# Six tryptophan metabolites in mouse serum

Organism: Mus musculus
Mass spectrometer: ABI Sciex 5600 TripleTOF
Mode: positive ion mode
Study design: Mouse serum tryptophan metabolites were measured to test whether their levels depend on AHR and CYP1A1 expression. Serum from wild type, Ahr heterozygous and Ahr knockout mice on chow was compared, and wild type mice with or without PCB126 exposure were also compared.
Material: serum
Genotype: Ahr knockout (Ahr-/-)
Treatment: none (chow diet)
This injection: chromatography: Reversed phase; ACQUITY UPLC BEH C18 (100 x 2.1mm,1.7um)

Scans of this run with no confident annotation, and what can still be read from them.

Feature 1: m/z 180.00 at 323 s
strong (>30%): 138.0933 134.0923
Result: Reads as inorganic or metal-containing ion. A better scan would help confirm this.

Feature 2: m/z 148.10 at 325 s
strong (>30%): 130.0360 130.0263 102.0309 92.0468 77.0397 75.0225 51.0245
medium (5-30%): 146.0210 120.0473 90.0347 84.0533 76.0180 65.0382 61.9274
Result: Reads as inorganic or metal-containing ion. A better scan would help confirm this.

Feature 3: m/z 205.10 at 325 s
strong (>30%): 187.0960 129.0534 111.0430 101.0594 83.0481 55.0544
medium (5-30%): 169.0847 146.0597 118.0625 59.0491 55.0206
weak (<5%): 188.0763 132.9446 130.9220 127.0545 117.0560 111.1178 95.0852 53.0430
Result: Reads as inorganic or metal-containing ion. A better scan would help confirm this.

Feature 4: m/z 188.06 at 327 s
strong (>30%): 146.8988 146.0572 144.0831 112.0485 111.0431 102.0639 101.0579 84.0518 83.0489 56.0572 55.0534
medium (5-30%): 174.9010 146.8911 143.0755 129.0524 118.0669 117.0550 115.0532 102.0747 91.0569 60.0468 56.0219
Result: Reads as inorganic or metal-containing ion. A better scan would help confirm this.

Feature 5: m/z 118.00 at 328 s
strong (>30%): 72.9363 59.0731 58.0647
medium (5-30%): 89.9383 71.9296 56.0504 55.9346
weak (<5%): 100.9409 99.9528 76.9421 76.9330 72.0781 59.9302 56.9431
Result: Reads as inorganic or metal-containing ion.

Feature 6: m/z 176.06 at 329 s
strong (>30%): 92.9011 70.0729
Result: Reads as inorganic or metal-containing ion. A better scan would help confirm this.

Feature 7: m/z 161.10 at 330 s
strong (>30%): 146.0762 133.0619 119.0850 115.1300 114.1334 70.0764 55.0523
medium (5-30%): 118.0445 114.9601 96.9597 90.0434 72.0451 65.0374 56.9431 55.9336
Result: Reads as inorganic or metal-containing ion. A better scan would help confirm this.

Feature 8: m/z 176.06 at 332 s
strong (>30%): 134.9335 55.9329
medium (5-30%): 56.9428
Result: Reads as inorganic or metal-containing ion. A better scan would help confirm this.

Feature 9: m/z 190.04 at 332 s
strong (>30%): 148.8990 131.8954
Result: Reads as inorganic or metal-containing ion. A better scan would help confirm this.

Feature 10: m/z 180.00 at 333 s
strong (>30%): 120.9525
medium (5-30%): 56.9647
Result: Reads as inorganic or metal-containing ion. A better scan would help confirm this.

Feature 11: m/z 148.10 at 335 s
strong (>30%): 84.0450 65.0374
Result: Reads as inorganic or metal-containing ion. A better scan would help confirm this.

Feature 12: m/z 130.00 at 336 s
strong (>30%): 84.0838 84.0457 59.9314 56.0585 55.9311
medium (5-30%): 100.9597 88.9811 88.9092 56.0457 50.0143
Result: Reads as inorganic or metal-containing ion. A better scan would help confirm this.

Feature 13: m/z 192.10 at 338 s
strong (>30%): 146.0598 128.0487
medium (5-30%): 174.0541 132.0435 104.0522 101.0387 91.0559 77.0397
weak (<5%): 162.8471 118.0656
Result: Low-mass fragments fit 146.0598 C9H8NO+. Formula: undetermined. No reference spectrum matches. The spectrum may be mixed.

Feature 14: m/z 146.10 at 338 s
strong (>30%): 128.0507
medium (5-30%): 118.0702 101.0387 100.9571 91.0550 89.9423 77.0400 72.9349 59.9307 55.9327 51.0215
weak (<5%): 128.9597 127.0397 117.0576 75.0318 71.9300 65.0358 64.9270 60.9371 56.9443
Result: Reads as inorganic or metal-containing ion. A better scan would help confirm this.

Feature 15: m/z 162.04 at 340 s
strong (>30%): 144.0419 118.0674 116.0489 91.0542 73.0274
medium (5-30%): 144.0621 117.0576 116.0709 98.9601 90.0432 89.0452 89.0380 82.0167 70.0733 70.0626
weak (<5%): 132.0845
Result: Formula: undetermined. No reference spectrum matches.

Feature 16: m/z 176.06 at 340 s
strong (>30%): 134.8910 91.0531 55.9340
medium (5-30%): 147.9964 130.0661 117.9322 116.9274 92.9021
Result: Reads as inorganic or metal-containing ion. A better scan would help confirm this.

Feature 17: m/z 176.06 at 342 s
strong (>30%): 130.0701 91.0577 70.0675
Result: Reads as inorganic or metal-containing ion. A better scan would help confirm this.

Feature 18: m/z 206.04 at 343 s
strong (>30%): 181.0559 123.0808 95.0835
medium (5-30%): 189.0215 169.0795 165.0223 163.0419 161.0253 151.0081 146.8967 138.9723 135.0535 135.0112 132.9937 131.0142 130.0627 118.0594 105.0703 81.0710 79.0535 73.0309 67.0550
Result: Formula: undetermined. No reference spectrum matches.

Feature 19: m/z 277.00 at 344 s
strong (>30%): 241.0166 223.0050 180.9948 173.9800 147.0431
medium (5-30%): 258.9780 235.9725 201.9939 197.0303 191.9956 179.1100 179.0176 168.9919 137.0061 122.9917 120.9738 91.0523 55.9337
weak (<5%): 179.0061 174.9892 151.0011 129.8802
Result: Reads as inorganic or metal-containing ion. A better scan would help confirm this.

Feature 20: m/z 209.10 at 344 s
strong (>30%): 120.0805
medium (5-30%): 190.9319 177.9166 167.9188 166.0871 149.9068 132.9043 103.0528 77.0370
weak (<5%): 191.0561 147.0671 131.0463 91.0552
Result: Reads as inorganic or metal-containing ion. A better scan would help confirm this.

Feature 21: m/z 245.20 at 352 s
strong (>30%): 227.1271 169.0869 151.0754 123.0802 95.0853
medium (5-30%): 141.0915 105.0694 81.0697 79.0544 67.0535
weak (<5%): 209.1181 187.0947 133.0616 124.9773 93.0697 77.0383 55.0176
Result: Low-mass fragments fit 95.0853 C7H11+, 81.0697 C6H9+, 79.0544 C6H7+. Formula: undetermined. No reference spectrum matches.

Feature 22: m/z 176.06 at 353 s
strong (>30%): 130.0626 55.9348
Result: Reads as inorganic or metal-containing ion. A better scan would help confirm this.
